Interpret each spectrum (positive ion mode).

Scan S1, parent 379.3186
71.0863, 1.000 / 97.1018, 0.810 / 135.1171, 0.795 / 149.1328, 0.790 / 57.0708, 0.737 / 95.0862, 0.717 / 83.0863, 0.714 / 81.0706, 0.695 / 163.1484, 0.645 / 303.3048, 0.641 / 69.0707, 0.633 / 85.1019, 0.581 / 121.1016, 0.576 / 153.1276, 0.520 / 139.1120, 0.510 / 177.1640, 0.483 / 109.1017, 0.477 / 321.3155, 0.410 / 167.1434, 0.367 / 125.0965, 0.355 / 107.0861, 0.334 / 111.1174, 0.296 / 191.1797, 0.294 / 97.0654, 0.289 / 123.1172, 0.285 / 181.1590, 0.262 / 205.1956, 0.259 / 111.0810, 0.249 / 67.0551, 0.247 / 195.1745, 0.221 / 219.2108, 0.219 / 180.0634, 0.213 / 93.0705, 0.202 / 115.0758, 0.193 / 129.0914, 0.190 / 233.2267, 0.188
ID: Low-mass fragments fit 163.1484 C12H19+, 129.0914 C7H13O2+, 125.0965 C8H13O+, 123.1172 C9H15+, 121.1016 C9H13+, 115.0758 C6H11O2+, 111.1174 C8H15+, 111.0810 C7H11O+, 109.1017 C8H13+, 107.0861 C8H11+, 97.1018 C7H13+, 97.0654 C6H9O+, 95.0862 C7H11+, 93.0705 C7H9+, 85.1019 C6H13+, 83.0863 C6H11+, 81.0706 C6H9+, 71.0863 C5H11+, 69.0707 C5H9+, 67.0551 C5H7+, 57.0708 C4H9+. Elutes at 3068 s.

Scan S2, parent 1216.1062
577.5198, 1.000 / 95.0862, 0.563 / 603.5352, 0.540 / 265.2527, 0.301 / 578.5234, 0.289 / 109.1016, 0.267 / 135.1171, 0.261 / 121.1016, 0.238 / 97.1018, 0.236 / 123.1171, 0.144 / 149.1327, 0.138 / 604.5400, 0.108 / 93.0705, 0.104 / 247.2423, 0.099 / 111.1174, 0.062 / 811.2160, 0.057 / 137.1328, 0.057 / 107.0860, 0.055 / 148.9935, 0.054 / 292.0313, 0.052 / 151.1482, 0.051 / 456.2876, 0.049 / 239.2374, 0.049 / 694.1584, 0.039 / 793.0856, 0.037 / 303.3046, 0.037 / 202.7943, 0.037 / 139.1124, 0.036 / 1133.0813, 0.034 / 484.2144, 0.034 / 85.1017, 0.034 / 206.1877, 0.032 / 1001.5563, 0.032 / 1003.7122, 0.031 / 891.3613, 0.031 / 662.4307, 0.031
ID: Low-mass fragments fit 151.1482 C11H19+, 137.1328 C10H17+, 123.1171 C9H15+, 121.1016 C9H13+, 111.1174 C8H15+, 109.1016 C8H13+, 107.0860 C8H11+, 97.1018 C7H13+, 95.0862 C7H11+, 93.0705 C7H9+. Elutes at 3069 s.

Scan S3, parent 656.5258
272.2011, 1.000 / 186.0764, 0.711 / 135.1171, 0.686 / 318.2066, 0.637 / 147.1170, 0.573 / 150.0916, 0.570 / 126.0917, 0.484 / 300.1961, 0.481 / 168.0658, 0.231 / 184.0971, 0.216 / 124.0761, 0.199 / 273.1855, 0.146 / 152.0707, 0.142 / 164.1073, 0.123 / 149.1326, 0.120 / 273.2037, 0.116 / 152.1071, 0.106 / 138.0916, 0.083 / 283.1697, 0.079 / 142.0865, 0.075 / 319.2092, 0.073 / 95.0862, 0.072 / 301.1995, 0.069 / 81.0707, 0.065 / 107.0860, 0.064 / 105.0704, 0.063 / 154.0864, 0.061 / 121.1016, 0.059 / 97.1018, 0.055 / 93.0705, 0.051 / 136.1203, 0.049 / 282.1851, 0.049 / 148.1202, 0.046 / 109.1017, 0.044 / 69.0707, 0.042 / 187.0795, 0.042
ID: Low-mass fragments fit 147.1170 C11H15+, 126.0917 C7H12NO+, 124.0761 C7H10NO+, 121.1016 C9H13+, 107.0860 C8H11+, 105.0704 C8H9+, 97.1018 C7H13+, 95.0862 C7H11+, 93.0705 C7H9+, 81.0707 C6H9+. Elutes at 3070 s.

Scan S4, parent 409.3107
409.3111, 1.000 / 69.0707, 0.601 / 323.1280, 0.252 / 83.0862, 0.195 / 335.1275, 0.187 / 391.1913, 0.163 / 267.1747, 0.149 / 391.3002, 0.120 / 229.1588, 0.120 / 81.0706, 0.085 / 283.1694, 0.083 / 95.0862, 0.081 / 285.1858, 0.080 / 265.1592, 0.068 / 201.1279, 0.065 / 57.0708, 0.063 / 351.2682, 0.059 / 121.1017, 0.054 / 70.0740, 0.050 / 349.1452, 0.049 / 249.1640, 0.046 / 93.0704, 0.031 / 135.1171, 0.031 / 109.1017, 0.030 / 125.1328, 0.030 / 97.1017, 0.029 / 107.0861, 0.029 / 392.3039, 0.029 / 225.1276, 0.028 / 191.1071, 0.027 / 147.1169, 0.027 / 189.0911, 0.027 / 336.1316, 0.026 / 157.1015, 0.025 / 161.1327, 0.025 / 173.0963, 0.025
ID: Low-mass fragments fit 125.1328 C9H17+, 121.1017 C9H13+, 109.1017 C8H13+, 95.0862 C7H11+, 93.0704 C7H9+, 83.0862 C6H11+, 81.0706 C6H9+, 69.0707 C5H9+, 57.0708 C4H9+. Elutes at 3071 s.

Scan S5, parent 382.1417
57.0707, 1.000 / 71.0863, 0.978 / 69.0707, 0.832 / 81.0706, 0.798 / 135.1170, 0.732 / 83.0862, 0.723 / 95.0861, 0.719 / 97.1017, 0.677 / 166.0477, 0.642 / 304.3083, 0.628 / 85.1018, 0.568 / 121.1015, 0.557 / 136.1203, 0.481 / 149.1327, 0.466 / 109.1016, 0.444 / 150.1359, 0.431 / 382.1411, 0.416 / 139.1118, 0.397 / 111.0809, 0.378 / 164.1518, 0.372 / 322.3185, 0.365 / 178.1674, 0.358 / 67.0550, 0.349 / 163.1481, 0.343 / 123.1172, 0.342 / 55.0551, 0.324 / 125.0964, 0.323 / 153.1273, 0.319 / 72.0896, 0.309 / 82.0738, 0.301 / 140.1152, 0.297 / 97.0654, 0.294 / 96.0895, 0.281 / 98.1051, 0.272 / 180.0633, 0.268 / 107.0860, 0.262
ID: Low-mass fragments fit 163.1481 C12H19+, 125.0964 C8H13O+, 123.1172 C9H15+, 121.1015 C9H13+, 111.0809 C7H11O+, 109.1016 C8H13+, 107.0860 C8H11+, 97.1017 C7H13+, 97.0654 C6H9O+, 95.0861 C7H11+, 85.1018 C6H13+, 83.0862 C6H11+, 81.0706 C6H9+, 71.0863 C5H11+, 69.0707 C5H9+, 67.0550 C5H7+, 57.0707 C4H9+, 55.0551 C4H7+. Elutes at 3071 s.

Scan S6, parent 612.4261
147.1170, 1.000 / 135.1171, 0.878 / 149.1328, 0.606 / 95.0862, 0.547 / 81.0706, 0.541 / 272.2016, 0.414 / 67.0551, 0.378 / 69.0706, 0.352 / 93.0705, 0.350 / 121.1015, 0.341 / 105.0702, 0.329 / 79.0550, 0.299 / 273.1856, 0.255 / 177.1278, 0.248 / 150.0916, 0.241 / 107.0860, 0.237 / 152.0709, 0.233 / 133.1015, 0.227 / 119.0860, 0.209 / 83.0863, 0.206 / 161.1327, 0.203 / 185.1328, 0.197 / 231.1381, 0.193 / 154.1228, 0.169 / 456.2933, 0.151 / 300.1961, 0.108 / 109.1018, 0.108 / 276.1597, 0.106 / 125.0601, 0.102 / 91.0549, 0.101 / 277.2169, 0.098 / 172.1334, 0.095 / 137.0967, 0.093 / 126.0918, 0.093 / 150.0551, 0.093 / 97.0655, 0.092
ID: Low-mass fragments fit 161.1327 C12H17+, 147.1170 C11H15+, 137.0967 C9H13O+, 133.1015 C10H13+, 126.0918 C7H12NO+, 125.0601 C7H9O2+, 121.1015 C9H13+, 119.0860 C9H11+, 109.1018 C8H13+, 107.0860 C8H11+, 105.0702 C8H9+, 97.0655 C6H9O+, 95.0862 C7H11+, 93.0705 C7H9+, 91.0549 C7H7+, 83.0863 C6H11+, 81.0706 C6H9+, 79.0550 C6H7+, 69.0706 C5H9+, 67.0551 C5H7+. Elutes at 3075 s.

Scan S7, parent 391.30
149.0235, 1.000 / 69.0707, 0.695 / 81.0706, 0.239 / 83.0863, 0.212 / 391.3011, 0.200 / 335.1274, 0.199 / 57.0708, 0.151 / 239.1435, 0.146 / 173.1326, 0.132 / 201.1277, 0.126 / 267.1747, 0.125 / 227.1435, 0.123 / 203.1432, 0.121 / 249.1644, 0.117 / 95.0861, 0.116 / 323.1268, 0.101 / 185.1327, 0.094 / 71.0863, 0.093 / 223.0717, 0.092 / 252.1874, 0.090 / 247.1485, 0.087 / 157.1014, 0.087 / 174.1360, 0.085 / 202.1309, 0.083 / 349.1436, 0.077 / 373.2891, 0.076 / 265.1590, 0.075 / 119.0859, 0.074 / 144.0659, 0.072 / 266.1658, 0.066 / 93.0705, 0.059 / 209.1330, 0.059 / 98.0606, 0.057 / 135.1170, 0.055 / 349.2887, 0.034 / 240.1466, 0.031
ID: Low-mass fragments fit 173.1326 C13H17+, 157.1014 C12H13+, 144.0659 C6H10NO3+, 119.0859 C9H11+, 98.0606 C5H8NO+, 95.0861 C7H11+, 93.0705 C7H9+, 83.0863 C6H11+, 81.0706 C6H9+, 71.0863 C5H11+, 69.0707 C5H9+, 57.0708 C4H9+. Elutes at 3075 s.

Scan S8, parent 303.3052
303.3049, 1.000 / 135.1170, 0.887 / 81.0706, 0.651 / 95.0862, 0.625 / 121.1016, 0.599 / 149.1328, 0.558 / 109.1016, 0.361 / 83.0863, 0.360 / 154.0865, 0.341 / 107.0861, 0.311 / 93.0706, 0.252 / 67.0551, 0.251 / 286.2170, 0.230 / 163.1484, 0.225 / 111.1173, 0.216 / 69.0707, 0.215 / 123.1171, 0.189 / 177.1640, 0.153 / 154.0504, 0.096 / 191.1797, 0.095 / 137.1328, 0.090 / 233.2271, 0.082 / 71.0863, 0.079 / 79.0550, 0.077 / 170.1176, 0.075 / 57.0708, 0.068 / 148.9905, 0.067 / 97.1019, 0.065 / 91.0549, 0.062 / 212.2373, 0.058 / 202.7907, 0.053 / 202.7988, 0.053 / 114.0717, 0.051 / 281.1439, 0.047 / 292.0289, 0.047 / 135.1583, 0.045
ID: Low-mass fragments fit 163.1484 C12H19+, 137.1328 C10H17+, 123.1171 C9H15+, 121.1016 C9H13+, 111.1173 C8H15+, 109.1016 C8H13+, 107.0861 C8H11+, 97.1019 C7H13+, 95.0862 C7H11+, 93.0706 C7H9+, 91.0549 C7H7+, 83.0863 C6H11+, 81.0706 C6H9+, 79.0550 C6H7+, 71.0863 C5H11+, 69.0707 C5H9+, 67.0551 C5H7+, 57.0708 C4H9+. Elutes at 3075 s.

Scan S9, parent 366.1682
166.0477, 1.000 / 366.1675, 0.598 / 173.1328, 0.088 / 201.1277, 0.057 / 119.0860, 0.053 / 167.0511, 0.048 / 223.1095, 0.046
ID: Low-mass fragments fit 173.1328 C13H17+, 119.0860 C9H11+. Elutes at 3076 s.

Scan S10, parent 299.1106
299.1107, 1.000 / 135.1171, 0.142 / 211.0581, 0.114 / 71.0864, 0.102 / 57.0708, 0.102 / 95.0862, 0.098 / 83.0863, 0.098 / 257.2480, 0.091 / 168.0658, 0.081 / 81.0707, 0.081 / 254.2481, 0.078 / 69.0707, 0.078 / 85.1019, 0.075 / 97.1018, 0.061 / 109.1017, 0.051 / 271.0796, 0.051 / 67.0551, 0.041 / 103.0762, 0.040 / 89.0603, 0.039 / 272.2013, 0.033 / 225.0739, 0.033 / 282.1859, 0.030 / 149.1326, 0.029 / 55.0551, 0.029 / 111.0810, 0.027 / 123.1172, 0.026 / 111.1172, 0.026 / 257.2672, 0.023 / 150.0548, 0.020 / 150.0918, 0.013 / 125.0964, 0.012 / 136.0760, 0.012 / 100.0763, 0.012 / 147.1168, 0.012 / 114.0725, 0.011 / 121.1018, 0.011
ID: Low-mass fragments fit 150.0918 C9H12NO+, 147.1168 C11H15+, 125.0964 C8H13O+, 121.1018 C9H13+, 111.1172 C8H15+, 111.0810 C7H11O+, 109.1017 C8H13+, 103.0762 C5H11O2+, 100.0763 C5H10NO+, 97.1018 C7H13+, 95.0862 C7H11+, 89.0603 C4H9O2+, 85.1019 C6H13+, 83.0863 C6H11+, 81.0707 C6H9+, 71.0864 C5H11+, 69.0707 C5H9+, 67.0551 C5H7+, 57.0708 C4H9+, 55.0551 C4H7+. Often a marker: 89.0603 (polyethylene glycol unit); isomers are possible. Elutes at 3076 s.

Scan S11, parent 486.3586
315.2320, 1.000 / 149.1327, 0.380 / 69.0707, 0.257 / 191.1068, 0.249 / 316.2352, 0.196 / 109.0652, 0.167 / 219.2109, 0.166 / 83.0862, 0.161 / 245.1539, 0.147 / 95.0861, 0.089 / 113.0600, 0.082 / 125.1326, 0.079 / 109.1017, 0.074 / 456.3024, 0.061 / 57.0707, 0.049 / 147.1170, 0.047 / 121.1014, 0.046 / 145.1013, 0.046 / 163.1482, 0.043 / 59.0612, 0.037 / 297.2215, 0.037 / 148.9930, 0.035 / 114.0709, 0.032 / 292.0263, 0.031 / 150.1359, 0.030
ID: Low-mass fragments fit 125.1326 C9H17+, 113.0600 C6H9O2+, 109.1017 C8H13+, 109.0652 C7H9O+, 95.0861 C7H11+, 83.0862 C6H11+, 69.0707 C5H9+. Elutes at 3078 s.

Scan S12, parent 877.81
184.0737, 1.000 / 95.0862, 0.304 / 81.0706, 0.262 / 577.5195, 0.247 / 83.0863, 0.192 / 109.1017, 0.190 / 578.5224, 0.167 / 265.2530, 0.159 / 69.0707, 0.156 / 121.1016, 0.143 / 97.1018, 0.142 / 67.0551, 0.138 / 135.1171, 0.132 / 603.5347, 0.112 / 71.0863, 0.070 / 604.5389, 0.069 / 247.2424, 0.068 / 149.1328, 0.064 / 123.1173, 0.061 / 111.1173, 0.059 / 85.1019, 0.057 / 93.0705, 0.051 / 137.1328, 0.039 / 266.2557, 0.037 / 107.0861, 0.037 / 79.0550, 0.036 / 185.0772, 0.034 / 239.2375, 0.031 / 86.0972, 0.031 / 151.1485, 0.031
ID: Low-mass fragments fit 123.1173 C9H15+, 121.1016 C9H13+, 111.1173 C8H15+, 109.1017 C8H13+, 97.1018 C7H13+, 95.0862 C7H11+, 93.0705 C7H9+, 85.1019 C6H13+, 83.0863 C6H11+, 81.0706 C6H9+, 71.0863 C5H11+, 69.0707 C5H9+, 67.0551 C5H7+. Elutes at 3079 s.

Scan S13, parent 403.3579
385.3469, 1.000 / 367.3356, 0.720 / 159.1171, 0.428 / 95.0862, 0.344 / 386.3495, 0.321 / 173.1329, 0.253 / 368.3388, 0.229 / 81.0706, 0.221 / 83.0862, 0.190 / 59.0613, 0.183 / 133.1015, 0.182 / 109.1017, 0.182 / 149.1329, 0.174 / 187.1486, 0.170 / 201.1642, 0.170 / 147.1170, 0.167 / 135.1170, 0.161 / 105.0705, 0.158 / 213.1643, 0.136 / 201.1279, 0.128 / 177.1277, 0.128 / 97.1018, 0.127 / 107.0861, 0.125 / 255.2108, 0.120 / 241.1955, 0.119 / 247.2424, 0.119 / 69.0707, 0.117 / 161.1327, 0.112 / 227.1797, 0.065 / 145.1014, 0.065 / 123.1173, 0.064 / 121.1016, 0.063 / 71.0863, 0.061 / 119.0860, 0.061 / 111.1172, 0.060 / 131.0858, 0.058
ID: Low-mass fragments fit 173.1329 C13H17+, 161.1327 C12H17+, 159.1171 C12H15+, 147.1170 C11H15+, 145.1014 C11H13+, 133.1015 C10H13+, 131.0858 C10H11+, 123.1173 C9H15+, 121.1016 C9H13+, 119.0860 C9H11+, 111.1172 C8H15+, 109.1017 C8H13+, 107.0861 C8H11+, 105.0705 C8H9+, 97.1018 C7H13+, 95.0862 C7H11+, 83.0862 C6H11+, 81.0706 C6H9+, 71.0863 C5H11+, 69.0707 C5H9+, 59.0613 C2H7N2+. Elutes at 3079 s.

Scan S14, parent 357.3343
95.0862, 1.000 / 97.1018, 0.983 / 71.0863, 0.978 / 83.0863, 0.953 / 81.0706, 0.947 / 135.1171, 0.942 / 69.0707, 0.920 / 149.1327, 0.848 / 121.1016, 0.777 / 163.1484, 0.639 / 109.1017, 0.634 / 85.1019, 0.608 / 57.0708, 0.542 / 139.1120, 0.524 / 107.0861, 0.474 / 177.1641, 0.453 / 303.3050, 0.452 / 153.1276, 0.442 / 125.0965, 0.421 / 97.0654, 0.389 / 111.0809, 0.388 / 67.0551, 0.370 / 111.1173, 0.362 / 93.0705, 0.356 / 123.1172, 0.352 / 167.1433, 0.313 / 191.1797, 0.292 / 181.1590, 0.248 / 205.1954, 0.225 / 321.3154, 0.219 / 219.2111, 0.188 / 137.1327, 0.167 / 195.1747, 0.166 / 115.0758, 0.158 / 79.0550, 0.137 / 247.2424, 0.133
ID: Low-mass fragments fit 137.1327 C10H17+, 125.0965 C8H13O+, 123.1172 C9H15+, 121.1016 C9H13+, 115.0758 C6H11O2+, 111.1173 C8H15+, 111.0809 C7H11O+, 109.1017 C8H13+, 107.0861 C8H11+, 97.1018 C7H13+, 97.0654 C6H9O+, 95.0862 C7H11+, 93.0705 C7H9+, 85.1019 C6H13+, 83.0863 C6H11+, 81.0706 C6H9+, 79.0550 C6H7+, 71.0863 C5H11+, 69.0707 C5H9+, 67.0551 C5H7+, 57.0708 C4H9+. Elutes at 3080 s.

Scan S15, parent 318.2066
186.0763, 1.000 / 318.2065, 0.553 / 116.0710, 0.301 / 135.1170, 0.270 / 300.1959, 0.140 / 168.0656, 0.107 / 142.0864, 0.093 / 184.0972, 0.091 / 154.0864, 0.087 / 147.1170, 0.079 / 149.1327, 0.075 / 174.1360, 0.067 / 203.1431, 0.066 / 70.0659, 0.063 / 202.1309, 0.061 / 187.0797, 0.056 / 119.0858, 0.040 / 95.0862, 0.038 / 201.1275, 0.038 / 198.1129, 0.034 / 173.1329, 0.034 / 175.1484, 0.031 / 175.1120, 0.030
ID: Low-mass fragments fit 147.1170 C11H15+, 116.0710 C5H10NO2+, 70.0659 C4H8N+. Elutes at 3081 s.

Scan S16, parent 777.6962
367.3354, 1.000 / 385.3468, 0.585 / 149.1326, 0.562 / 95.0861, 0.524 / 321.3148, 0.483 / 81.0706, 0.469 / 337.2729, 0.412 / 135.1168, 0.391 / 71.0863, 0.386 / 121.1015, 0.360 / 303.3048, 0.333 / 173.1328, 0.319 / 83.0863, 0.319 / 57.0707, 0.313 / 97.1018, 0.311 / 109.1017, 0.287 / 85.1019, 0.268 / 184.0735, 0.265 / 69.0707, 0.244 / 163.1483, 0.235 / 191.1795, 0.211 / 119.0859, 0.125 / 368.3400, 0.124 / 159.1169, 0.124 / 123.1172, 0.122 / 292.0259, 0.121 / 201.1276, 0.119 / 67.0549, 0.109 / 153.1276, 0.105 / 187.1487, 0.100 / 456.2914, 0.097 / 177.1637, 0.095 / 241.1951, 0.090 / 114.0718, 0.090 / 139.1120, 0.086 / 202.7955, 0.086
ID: Low-mass fragments fit 173.1328 C13H17+, 163.1483 C12H19+, 159.1169 C12H15+, 123.1172 C9H15+, 121.1015 C9H13+, 119.0859 C9H11+, 109.1017 C8H13+, 97.1018 C7H13+, 95.0861 C7H11+, 85.1019 C6H13+, 83.0863 C6H11+, 81.0706 C6H9+, 71.0863 C5H11+, 69.0707 C5H9+, 67.0549 C5H7+, 57.0707 C4H9+. Elutes at 3083 s.

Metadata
Organism or sample type: Aspergillus aculeatus
Instrument: Q Exactive
Data set: FAC-MS A terreus
MassIVE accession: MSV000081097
